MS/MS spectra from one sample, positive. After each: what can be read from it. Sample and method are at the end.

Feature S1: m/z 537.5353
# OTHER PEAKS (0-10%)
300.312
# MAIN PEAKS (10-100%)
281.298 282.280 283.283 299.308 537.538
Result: [M+H]+ of C34H68N2O2; a weak lead is N-[2-(hexadecanoylamino)ethyl]hexadecanamide, CCCCCCCCCCCCCCCC(=O)NCCNC(=O)CCCCCCCCCCCCCCC or something close to it. Likely class: Fatty Acyls. This scan alone may not settle the call. Observed at 7.4 min.
Chance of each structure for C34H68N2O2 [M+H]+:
  N-[2-(hexadecanoylamino)ethyl]hexadecanamide, CCCCCCCCCCCCCCCC(=O)NCCNC(=O)CCCCCCCCCCCCCCC: 0.63
  other: 0.37
Fragment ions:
  537.538 precursor
  282.280 C18H36NO+

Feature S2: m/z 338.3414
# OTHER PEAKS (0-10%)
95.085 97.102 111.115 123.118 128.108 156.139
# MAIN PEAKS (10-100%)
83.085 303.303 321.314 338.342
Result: A weak lead: FA 22:1 amide, C22H43NO, [M+H]+. Observed at 7.8 min.
Fragment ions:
  338.342 precursor
  321.314 C22H41O+ loss of NH3
  303.303 C22H39+ loss of H2O + NH3
  156.139 C9H18NO+ loss of C13H26
  97.102 C7H13+
  95.085 C7H11+
  83.085 C6H11+

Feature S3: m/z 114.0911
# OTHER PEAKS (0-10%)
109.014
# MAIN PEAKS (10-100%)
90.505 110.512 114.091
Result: The ion is C6H12NO+. This scan alone may not settle the call. Observed at 8.3 min.

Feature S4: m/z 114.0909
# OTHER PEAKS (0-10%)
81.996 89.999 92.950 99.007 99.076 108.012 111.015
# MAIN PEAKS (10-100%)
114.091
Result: Best ion formula, uncertain: C6H12NO+. This scan alone may not settle the call. Observed at 8.4 min.

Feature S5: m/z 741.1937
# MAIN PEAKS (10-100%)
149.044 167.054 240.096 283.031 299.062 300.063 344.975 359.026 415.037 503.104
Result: Reads as siloxane background ion. This scan alone may not settle the call. Observed at 8.4 min.

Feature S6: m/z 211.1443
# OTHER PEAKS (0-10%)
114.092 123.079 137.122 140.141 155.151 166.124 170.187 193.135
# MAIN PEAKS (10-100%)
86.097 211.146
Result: Losses from the precursor: CH3NO to 166.124. Low-mass fragments fit 86.097 C5H12N+. Observed at 8.4 min.

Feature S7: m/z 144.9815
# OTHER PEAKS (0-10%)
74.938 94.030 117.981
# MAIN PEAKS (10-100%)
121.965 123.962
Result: The ion is C2H7ClO3P+. Some main peaks are unassigned, so the spectrum may be mixed. Observed at 8.5 min.

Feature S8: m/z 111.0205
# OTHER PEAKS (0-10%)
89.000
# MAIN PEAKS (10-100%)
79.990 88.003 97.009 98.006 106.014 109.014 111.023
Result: Best ion formula, uncertain: C2H8O3P+. This scan alone may not settle the call. Some main peaks are unassigned, so the spectrum may be mixed. Observed at 8.9 min.

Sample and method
Study organism: Homo sapiens
MS platform: maXis
Study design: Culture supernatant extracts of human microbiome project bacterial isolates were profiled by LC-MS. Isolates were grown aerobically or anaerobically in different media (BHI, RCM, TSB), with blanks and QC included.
Sample metadata: medium: reinforced clostridial medium; setting: anaerobic; strain: Peptostreptococcaceae sp. AS15; extract: SPE, 100% methanol elution; material: culture supernatant; method: C18 reverse phase, positive ESI, maXis Impact HD
Title: HMP cultures full set
